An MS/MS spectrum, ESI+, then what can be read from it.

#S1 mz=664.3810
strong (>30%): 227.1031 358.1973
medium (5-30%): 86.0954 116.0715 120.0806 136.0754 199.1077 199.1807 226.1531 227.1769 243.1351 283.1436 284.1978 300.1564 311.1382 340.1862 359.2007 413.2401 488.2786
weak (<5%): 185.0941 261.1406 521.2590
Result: Fragments with one fitting formula: 116.0715 C5H10NO2+, 86.0954 C5H12N+. Formula: undetermined. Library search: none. Retention time: 3.6 min.

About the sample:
Sample origin: Mus musculus
Instrument: impact
Study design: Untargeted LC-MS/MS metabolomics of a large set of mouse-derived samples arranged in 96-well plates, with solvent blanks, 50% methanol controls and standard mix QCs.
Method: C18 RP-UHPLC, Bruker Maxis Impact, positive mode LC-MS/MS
Tags: GNPS, Metabolomics, mus musculus
MassIVE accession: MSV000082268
